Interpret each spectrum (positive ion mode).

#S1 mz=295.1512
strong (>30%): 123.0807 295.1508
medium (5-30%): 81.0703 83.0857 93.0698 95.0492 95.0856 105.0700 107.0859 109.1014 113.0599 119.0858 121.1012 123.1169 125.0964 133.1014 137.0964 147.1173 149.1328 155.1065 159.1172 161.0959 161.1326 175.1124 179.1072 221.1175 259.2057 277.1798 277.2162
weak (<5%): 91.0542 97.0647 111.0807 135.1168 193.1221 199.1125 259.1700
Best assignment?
Fragments with one fitting formula: 159.1172 C12H15+, 155.1065 C9H15O2+, 149.1328 C11H17+, 137.0964 C9H13O+, 135.1168 C10H15+, 133.1014 C10H13+, 125.0964 C8H13O+, 123.1169 C9H15+, 123.0807 C8H11O+, 121.1012 C9H13+, 119.0858 C9H11+, 113.0599 C6H9O2+, 111.0807 C7H11O+, 109.1014 C8H13+, 107.0859 C8H11+, 105.0700 C8H9+, 97.0647 C6H9O+, 95.0856 C7H11+, 95.0492 C6H7O+, 93.0698 C7H9+, 91.0542 C7H7+, 83.0857 C6H11+, 81.0703 C6H9+. Formula candidates: C12H27N2O2S2+ (score 0.12, explains 84%). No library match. It comes off at 9.2 min.

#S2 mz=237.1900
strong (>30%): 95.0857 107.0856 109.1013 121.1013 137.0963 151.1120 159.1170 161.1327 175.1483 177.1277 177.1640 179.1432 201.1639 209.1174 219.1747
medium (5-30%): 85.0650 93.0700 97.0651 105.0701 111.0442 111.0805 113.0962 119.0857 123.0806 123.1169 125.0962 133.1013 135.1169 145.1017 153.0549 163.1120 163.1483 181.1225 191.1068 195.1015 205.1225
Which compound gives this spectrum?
No formula scored well. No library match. It comes off at 9.3 min.

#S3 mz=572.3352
strong (>30%): 104.1071 [C5H14NO+] 184.0736 [C5H15NO4P+]
medium (5-30%): 86.0966 [C5H12N+] 124.9999 [C2H6O4P+] 540.3091 [C28H47NO7P+]
weak (<5%): 81.0702 93.0699 95.0856 135.1169 161.1328 217.1953 235.2068 309.2430 522.2983 [C28H45NO6P+]
What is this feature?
Tentative composition C29H51NO8P+. It comes off at 9.5 min.

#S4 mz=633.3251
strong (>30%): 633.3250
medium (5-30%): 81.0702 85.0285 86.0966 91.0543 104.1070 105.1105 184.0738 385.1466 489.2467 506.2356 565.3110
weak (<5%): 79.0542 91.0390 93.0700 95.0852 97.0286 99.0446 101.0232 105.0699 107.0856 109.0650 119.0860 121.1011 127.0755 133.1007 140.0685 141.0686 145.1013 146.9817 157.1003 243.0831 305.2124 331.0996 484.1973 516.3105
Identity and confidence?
Fragments with one fitting formula: 127.0755 C7H11O2+, 119.0860 C9H11+, 109.0650 C7H9O+, 107.0856 C8H11+, 105.0699 C8H9+, 104.1070 C5H14NO+, 101.0232 C4H5O3+, 99.0446 C5H7O2+, 97.0286 C5H5O2+, 93.0700 C7H9+, 91.0543 C7H7+, 91.0390 C3H7O3+, 86.0966 C5H12N+, 85.0285 C4H5O2+, 81.0702 C6H9+, 79.0542 C6H7+. No formula scored well. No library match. It comes off at 9.8 min.

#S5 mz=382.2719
strong (>30%): 266.2843 284.2945 [C18H38NO+]
medium (5-30%): 81.0700 [C6H9+] 83.0859 [C6H11+] 95.0858 [C7H11+] 97.0649 [C6H9O+] 97.1013 [C7H13+] 107.0855 [C8H11+] 109.0650 [C7H9O+] 109.1012 [C8H13+] 123.0805 [C8H11O+] 129.0481 145.0427 146.0430 348.2925 364.2580 364.3218 382.2712 [precursor]
weak (<5%): 79.0545 91.0544 93.0700 95.0493 [C6H7O+] 101.0601 105.0699 [C8H9+] 111.1170 117.0698 119.0856 [C9H11+] 121.1015 [C9H13+] 123.1170 133.1019 [C10H13+] 139.0754 139.1118 177.1276 208.1413 341.1750 366.3015
Identity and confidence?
Probably SPBP 18:0;O2, C18H40NO5P, as [M+H]+. It comes off at 9.8 min.

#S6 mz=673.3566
strong (>30%): 673.3568 [precursor]
medium (5-30%): 91.0543 [C7H7+] 425.1786 [C19H30NaO9+] 489.2464 [C25H38NaO8+]
weak (<5%): 79.0545 [C6H7+] 81.0337 81.0701 [C6H9+] 83.0494 85.0286 [C4H5O2+] 91.0391 [C3H7O3+] 93.0700 [C7H9+] 95.0856 97.0285 [C5H5O2+] 99.0442 101.0235 [C4H5O3+] 103.0390 105.0700 [C8H9+] 107.0856 [C8H11+] 109.0286 119.0856 [C9H11+] 121.1013 [C9H13+] 127.0391 [C6H7O3+] 129.0698 131.0856 [C10H11+] 133.1013 [C10H13+] 135.1166 145.1013 147.1170 149.0963 [C10H13O+] 171.1171 184.0736 185.0422 203.0528 207.0993 [C10H16NaO3+] 243.0841 [C9H16NaO6+] 305.2109 [C19H29O3+]
What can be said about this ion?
Tentative composition C35H54NaO11+. It comes off at 10.0 min.

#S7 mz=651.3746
strong (>30%): 79.0545 [C6H7+] 91.0544 [C7H7+] 93.0700 [C7H9+] 105.0700 [C8H9+] 133.1013 [C10H13+] 149.0963 [C10H13O+] 305.2108 [C19H29O3+]
medium (5-30%): 81.0701 [C6H9+] 95.0856 [C7H11+] 107.0857 [C8H11+] 117.0700 [C9H9+] 119.0857 [C9H11+] 121.1013 [C9H13+] 129.0549 [C6H9O3+] 129.0699 [C10H9+] 131.0857 [C10H11+] 135.1168 [C10H15+] 143.0858 [C11H11+] 145.1014 [C11H13+] 147.1171 [C11H15+] 155.0856 [C12H11+] 157.1015 [C12H13+] 159.1171 [C12H15+] 169.1014 [C13H13+] 171.1169 [C13H15+] 181.1012 [C14H13+] 183.1170 [C14H15+] 185.1326 [C14H17+] 195.1169 [C15H15+] 197.1324 [C15H17+] 209.1330 [C16H17+] 211.1490 [C16H19+] 213.1638 [C16H21+] 223.1301 361.2532 379.2646 [C26H35O2+]
Which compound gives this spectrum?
Tentative composition C35H55O11+. It comes off at 10.1 min.

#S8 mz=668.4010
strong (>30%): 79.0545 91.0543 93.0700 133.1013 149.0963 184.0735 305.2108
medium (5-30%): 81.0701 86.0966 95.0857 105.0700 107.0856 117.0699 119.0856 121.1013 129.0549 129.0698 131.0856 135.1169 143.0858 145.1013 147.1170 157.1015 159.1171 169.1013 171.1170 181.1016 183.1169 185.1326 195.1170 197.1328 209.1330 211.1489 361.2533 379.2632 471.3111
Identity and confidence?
Formula candidates: C35H58NO11+ (score 0.74, explains 96%). Under C35H58NO11+: peaks explained: 471.3111 C29H43O5+, 361.2533 C26H33O+, 305.2108 C19H29O3+, 211.1489 C16H19+, 209.1330 C16H17+, 197.1328 C15H17+, 195.1170 C15H15+, 185.1326 C14H17+, 183.1169 C14H15+, 181.1016 C14H13+, 171.1170 C13H15+, 169.1013 C13H13+, 159.1171 C12H15+, 157.1015 C12H13+, 149.0963 C10H13O+, 147.1170 C11H15+, 145.1013 C11H13+, 143.0858 C11H11+, 135.1169 C10H15+, 133.1013 C10H13+, 131.0856 C10H11+, 129.0698 C10H9+, 129.0549 C6H9O3+, 121.1013 C9H13+, 119.0856 C9H11+, 117.0699 C9H9+, 107.0856 C8H11+, 105.0700 C8H9+, 95.0857 C7H11+, 93.0700 C7H9+, 91.0543 C7H7+, 81.0701 C6H9+, 79.0545 C6H7+. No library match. It comes off at 10.1 min.

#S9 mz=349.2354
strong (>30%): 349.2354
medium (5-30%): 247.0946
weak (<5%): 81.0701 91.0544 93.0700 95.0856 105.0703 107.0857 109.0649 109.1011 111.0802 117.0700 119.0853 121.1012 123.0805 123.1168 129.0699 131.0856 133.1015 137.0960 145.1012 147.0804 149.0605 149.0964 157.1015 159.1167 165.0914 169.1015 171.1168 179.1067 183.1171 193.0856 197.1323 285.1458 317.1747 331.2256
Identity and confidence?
Mass differences fit H2O to 331.2256. Fragments with one fitting formula: 171.1168 C13H15+, 159.1167 C12H15+, 149.0964 C10H13O+, 145.1012 C11H13+, 137.0960 C9H13O+, 133.1015 C10H13+, 131.0856 C10H11+, 129.0699 C10H9+, 123.1168 C9H15+, 123.0805 C8H11O+, 121.1012 C9H13+, 119.0853 C9H11+, 117.0700 C9H9+, 111.0802 C7H11O+, 109.1011 C8H13+, 109.0649 C7H9O+, 107.0857 C8H11+, 105.0703 C8H9+, 95.0856 C7H11+, 93.0700 C7H9+, 91.0544 C7H7+, 81.0701 C6H9+. No formula scored well. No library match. It comes off at 10.2 min.

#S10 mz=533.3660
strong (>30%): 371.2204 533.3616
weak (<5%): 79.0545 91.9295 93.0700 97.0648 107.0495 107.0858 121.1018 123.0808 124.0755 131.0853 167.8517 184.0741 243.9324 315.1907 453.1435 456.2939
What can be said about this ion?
Fragments with one fitting formula: 131.0853 C10H11+, 124.0755 C7H10NO+, 123.0808 C8H11O+, 107.0858 C8H11+, 97.0648 C6H9O+, 93.0700 C7H9+. No formula scored well. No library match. It comes off at 10.3 min.

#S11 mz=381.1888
strong (>30%): 167.0318 [C6H8NaO4+] 381.1889 [precursor]
medium (5-30%): 129.0480 145.0430 252.0972 349.1628 [C17H26NaO6+] 363.3203
weak (<5%): 81.0704 [C6H9+] 89.0598 95.0162 95.0856 [C7H11+] 105.0700 107.0855 [C8H11+] 109.0648 109.1015 [C8H13+] 113.0166 119.0854 121.1014 [C9H13+] 123.0805 [C8H11O+] 123.1168 131.0274 131.0858 [C10H11+] 133.1010 137.0576 143.0859 145.1010 147.0219 149.1325 152.0811 159.0807 [C11H11O+] 171.0804 179.0679 247.0945 279.1195 347.2879 365.2987
Which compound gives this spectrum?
Tentative composition C18H30NaO7+. It comes off at 10.4 min.

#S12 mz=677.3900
strong (>30%): 149.0963 [C10H13O+] 285.2423 [C17H33O3+] 677.3886 [precursor]
medium (5-30%): 79.0545 [C6H7+] 81.0701 [C6H9+] 85.1015 [C6H13+] 93.0700 [C7H9+] 95.0856 [C7H11+] 107.0857 [C8H11+] 109.0286 [C6H5O2+] 109.1013 [C8H13+] 121.1013 [C9H13+] 127.0391 [C6H7O3+] 184.0737 211.2058 [C14H27O+] 425.1791 493.2780 511.2575
weak (<5%): 81.0337 83.0858 85.0286 [C4H5O2+] 91.0391 91.0543 97.0286 [C5H5O2+] 97.1013 [C7H13+] 99.0441 111.0441 [C6H7O2+] 111.1170 123.1173 [C9H15+] 129.0545 [C6H9O3+] 131.0857 [C10H11+] 137.1324 191.0009 229.2161 [C14H29O2+] 309.2440 447.3456
Which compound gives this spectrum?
Tentative composition C37H57O11+. It comes off at 10.5 min.

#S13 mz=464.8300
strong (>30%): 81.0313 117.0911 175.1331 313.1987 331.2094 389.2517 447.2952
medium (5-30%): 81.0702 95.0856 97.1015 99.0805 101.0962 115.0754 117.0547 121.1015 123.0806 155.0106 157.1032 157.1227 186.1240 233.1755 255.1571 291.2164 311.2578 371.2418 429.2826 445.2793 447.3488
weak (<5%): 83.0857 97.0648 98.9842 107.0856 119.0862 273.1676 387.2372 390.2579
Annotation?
Fragments with one fitting formula: 157.1227 C9H17O2+, 123.0806 C8H11O+, 121.1015 C9H13+, 117.0911 C6H13O2+, 117.0547 C5H9O3+, 115.0754 C6H11O2+, 101.0962 C6H13O+, 99.0805 C6H11O+, 97.1015 C7H13+, 95.0856 C7H11+, 81.0702 C6H9+. No formula scored well. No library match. It comes off at 10.6 min.

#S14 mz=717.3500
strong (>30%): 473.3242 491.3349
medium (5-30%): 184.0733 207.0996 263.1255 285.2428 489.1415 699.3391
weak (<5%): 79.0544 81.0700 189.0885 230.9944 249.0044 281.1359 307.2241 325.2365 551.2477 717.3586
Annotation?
Mass differences fit H2O to 699.3391. Formula candidates: C33H58NaO13S+ (score 0.90, explains 100%). Top candidate: [M+Na]+ of C33H58O13S. Under C33H58NaO13S+: main product ions: 699.3391 C33H56NaO12S+, 491.3349 C27H48NaO6+, 489.1415 C19H30NaO11S+, 473.3242 C27H46NaO5+, 325.2365 C17H34NaO4+, 285.2428 C17H33O3+, 263.1255 C13H20NaO4+, 207.0996 C10H16NaO3+. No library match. It comes off at 10.6 min.

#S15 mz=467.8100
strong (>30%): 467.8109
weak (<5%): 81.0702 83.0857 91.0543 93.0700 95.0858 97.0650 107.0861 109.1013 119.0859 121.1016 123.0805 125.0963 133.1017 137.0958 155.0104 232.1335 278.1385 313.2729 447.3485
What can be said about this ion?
Fragments with one fitting formula: 133.1017 C10H13+, 125.0963 C8H13O+, 123.0805 C8H11O+, 121.1016 C9H13+, 119.0859 C9H11+, 109.1013 C8H13+, 107.0861 C8H11+, 97.0650 C6H9O+, 95.0858 C7H11+, 93.0700 C7H9+, 91.0543 C7H7+, 83.0857 C6H11+, 81.0702 C6H9+. No formula scored well. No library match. It comes off at 10.6 min.

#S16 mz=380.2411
strong (>30%): 380.2419 [precursor]
medium (5-30%): 268.1154 [C11H19NNaO5+]
weak (<5%): 81.0701 [C6H9+] 91.0544 [C7H7+] 93.0700 [C7H9+] 95.0857 [C7H11+] 105.0701 [C8H9+] 109.1014 [C8H13+] 119.0858 [C9H11+] 121.1012 [C9H13+] 123.0807 [C8H11O+] 129.0700 [C10H9+] 131.0854 [C10H11+] 133.1014 [C10H13+] 220.1714 227.0833 240.1201 [C10H19NNaO4+] 267.1948 280.1934 283.1465
Best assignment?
[M+Na]+ of C19H35NO5; a weak lead is 5-methoxy-5-oxo-2-(tridecanoylamino)pentanoic acid, CCCCCCCCCCCCC(=O)NC(CCC(=O)OC)C(=O)O or something close to it. Likely class: Carboxylic acids and derivatives. This ion alone may not settle the call. It comes off at 10.6 min.

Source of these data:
Organism: Pseudo-nitzschia multiseries
Mass spectrometer: Q-Exactive
Preparation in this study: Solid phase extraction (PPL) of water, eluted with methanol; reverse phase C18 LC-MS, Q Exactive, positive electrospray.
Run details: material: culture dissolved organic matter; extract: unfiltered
Project: Pseudonitzschia Metabolomes
